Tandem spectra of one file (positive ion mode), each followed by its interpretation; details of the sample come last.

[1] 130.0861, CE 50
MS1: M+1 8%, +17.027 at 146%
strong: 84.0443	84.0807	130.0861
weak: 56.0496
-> Tentatively Pipecolic acid, O=C(O)C1CCCCN1 (C6H11NO2, [M+H]+). Class: Carboxylic acids and derivatives. Observed at 982 s.
Chance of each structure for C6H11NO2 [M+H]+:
- Pipecolic acid, O=C(O)C1CCCCN1 70%
- other 30%
Peak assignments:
- 56.0496 = C3H6N+ (loss of C3H6O2)
- 84.0443 = C4H6NO+ (loss of C2H6O)
- 84.0807 = C5H10N+ (loss of CH2O2)
- 130.0861 = C6H12NO2+ (precursor)

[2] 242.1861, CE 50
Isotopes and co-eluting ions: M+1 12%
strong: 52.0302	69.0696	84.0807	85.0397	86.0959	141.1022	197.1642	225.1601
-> Likely formula C12H23N3O2 ([M+H]+, ion C12H24N3O2+). Observed at 981 s.
Chance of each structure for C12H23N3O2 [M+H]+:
- 3-(4-aminobutyl)-6-(2-methylpropyl)piperazine-2,5-dione, CC(C)CC1NC(=O)C(CCCCN)NC1=O 34%
- 3-(4-aminobutyl)-6-[(2S)-butan-2-yl]piperazine-2,5-dione, CCC(C)C1NC(=O)C(CCCCN)NC1=O (in silico) 12%
- other 54%
Peak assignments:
- 69.0696 = C5H9+
- 84.0807 = C5H10N+
- 85.0397 = C3H5N2O+
- 86.0959 = C5H12N+
- 141.1022 = C7H13N2O+
- 197.1642 = C11H21N2O+ (loss of CH3NO)
- 225.1601 = C12H21N2O2+ (loss of NH3)

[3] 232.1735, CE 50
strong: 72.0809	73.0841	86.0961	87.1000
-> [M+H]+ of C11H22N2O3; a weak lead is ValylIsoleucine, CCC(C)C(NC(=O)C(N)C(C)C)C(=O)O or something close to it. Class: Carboxylic acids and derivatives. The selected precursor is its M+1 isotope peak. Observed at 981 s.

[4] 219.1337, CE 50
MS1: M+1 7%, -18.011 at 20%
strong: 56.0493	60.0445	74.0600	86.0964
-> Likely formula C9H18N2O4 ([M+H]+, ion C9H19N2O4+). Class: Carboxylic acids and derivatives. Observed at 984 s.
Peak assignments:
- 56.0493 = C3H6N+
- 60.0445 = C2H6NO+
- 74.0600 = C3H8NO+
- 86.0964 = C5H12N+

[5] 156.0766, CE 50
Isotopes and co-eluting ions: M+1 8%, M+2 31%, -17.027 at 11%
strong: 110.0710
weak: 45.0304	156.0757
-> Likely formula C6H9N3O2 ([M+H]+, ion C6H10N3O2+). A better scan would help confirm this. Observed at 983 s.
Chance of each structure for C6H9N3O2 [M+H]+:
- histidine, NC(Cc1c[nH]cn1)C(=O)O 23%
- other 77%
Peak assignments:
- 110.0710 = C5H8N3+ (loss of CH2O2)
- 156.0757 = C6H10N3O2+ (precursor)

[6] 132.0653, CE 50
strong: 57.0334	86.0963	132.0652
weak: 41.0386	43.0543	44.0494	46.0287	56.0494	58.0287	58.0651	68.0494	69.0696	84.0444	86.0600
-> Ion formula C5H10NO3+; adduct and structure open. Some main peaks are unassigned, so the spectrum may be mixed. The spectrum may be mixed. Observed at 985 s.

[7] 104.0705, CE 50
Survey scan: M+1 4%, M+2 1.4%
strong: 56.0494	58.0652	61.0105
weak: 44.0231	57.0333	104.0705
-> Likely formula C4H9NO2 ([M+H]+, ion C4H10NO2+). Observed at 983 s.
Chance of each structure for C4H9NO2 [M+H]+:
- (3-aminooxetan-3-yl)methanol, NC1(CO)COC1 11%
- other 89%
Peak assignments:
- 56.0494 = C3H6N+ (loss of CH4O2)
- 57.0333 = C3H5O+ (loss of CH5NO)
- 58.0652 = C3H8N+ (loss of CH2O2)
- 104.0705 = C4H10NO2+ (precursor)

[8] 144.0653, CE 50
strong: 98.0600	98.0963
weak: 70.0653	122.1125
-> Likely formula C6H9NO3 ([M+H]+, ion C6H10NO3+). Some main peaks are unassigned, so the spectrum may be mixed. The spectrum may be mixed. Observed at 985 s.

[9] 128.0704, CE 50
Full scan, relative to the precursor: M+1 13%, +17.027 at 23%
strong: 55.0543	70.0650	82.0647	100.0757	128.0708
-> Likely formula C6H9NO2 ([M+H]+, ion C6H10NO2+). Observed at 983 s.
Peak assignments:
- 55.0543 = C4H7+ (loss of C2H3NO2)
- 70.0650 = C4H8N+ (loss of C2H2O2)
- 82.0647 = C5H8N+ (loss of CH2O2)
- 100.0757 = C5H10NO+ (loss of CO)
- 128.0708 = C6H10NO2+ (precursor)

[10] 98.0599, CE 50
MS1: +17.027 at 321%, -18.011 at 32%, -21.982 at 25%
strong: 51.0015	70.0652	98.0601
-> Ion formula C5H8NO+; adduct and structure open. A better scan would help confirm this. Observed at 983 s.
Peak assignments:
- 70.0652 = C4H8N+ (loss of CO)
- 98.0601 = C5H8NO+ (precursor)

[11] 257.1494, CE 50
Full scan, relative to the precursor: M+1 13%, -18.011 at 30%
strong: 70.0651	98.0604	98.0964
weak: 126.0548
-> Likely formula C12H20N2O4 ([M+H]+, ion C12H21N2O4+). Class: Carboxylic acids and derivatives. Observed at 981 s.
Chance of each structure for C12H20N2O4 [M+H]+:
- CCC(C)C(NC(=O)CN1CCCC1=O)C(=O)O 10%
- CC(C)CC(NC(=O)C1CCCN1C=O)C(=O)O (in silico) 6%
- CCC(C)C(NC(=O)C1CCCN1C=O)C(=O)O (in silico) 5%
- CC(C)CC(NC(=O)CN1CCCC1=O)C(=O)O 3%
- other 76%
Peak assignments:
- 70.0651 = C4H8N+
- 98.0604 = C5H8NO+
- 98.0964 = C6H12N+
- 126.0548 = C6H8NO2+

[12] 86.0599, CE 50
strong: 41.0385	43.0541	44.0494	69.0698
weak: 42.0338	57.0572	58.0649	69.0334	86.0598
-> Likely formula C4H7NO ([M+H]+, ion C4H8NO+). The spectrum may be mixed. Observed at 980 s.
Chance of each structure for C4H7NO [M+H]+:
- pyrrolidin-3-one, O=C1CCNC1 10%
- 2-methylazetidin-3-one, CC1NCC1=O 3%
- other 87%
Peak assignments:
- 41.0385 = C3H5+ (loss of CH3NO)
- 42.0338 = C2H4N+ (loss of C2H4O)
- 43.0541 = C3H7+ (loss of HNCO)
- 44.0494 = C2H6N+ (loss of C2H2O)
- 58.0649 = C3H8N+ (loss of CO)
- 69.0334 = C4H5O+ (loss of NH3)
- 86.0598 = C4H8NO+ (precursor)

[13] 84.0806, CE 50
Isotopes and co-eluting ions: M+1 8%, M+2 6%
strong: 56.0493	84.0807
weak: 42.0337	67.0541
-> Likely formula C5H9N ([M+H]+, ion C5H10N+). Observed at 984 s.
Chance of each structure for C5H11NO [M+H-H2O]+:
- Prolinol, OCC1CCCN1 19%
- other 81%
Peak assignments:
- 42.0337 = C2H4N+ (loss of C3H6)
- 56.0493 = C3H6N+ (loss of C2H4)
- 67.0541 = C5H7+ (loss of NH3)
- 84.0807 = C5H10N+ (precursor)

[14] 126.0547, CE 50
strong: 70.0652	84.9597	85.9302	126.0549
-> Ion formula C6H8NO2+; adduct and structure open. May be an in-source fragment. The spectrum may be mixed. Observed at 985 s.

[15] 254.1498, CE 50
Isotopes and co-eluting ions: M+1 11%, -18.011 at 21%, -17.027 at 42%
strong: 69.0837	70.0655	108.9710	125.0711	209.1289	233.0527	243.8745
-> Ion formula C12H20N3O3+; adduct and structure open. Class: Carboxylic acids and derivatives. A better scan would help confirm this. Observed at 983 s.
Peak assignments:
- 70.0655 = C4H8N+
- 125.0711 = C6H9N2O+
- 209.1289 = C11H17N2O2+ (loss of CH3NO)

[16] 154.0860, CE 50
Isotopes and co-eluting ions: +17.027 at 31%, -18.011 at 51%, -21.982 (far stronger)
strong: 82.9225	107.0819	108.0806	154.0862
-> Ion formula C8H12NO2+; adduct and structure open. Observed at 985 s.

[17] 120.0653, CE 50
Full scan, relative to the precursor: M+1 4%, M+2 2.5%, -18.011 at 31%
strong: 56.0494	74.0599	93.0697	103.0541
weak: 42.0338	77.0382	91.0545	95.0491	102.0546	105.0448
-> Ion formula C4H10NO3+; adduct and structure open. Observed at 984 s.

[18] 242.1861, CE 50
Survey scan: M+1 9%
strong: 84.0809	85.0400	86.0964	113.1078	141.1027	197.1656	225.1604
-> Likely formula C12H23N3O2 ([M+H]+, ion C12H24N3O2+). Observed at 986 s.
Chance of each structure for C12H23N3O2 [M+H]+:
- 3-(4-aminobutyl)-6-(2-methylpropyl)piperazine-2,5-dione, CC(C)CC1NC(=O)C(CCCCN)NC1=O 34%
- 3-(4-aminobutyl)-6-[(2S)-butan-2-yl]piperazine-2,5-dione, CCC(C)C1NC(=O)C(CCCCN)NC1=O (in silico) 12%
- other 54%
Peak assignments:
- 84.0809 = C5H10N+
- 85.0400 = C3H5N2O+
- 86.0964 = C5H12N+
- 113.1078 = C6H13N2+
- 141.1027 = C7H13N2O+
- 197.1656 = C11H21N2O+ (loss of CH3NO)
- 225.1604 = C12H21N2O2+ (loss of NH3)

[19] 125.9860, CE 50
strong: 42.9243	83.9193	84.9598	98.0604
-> Likely inorganic or metal-containing ion. The spectrum may be mixed. Observed at 984 s.

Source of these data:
Organism: Escherichia coli
Mass spectrometer: Thermo Orbitrap Exploris 240
This injection: material: culture supernatant; strain: clinical isolate; dose: 4x MIC; time: 4 h
Project: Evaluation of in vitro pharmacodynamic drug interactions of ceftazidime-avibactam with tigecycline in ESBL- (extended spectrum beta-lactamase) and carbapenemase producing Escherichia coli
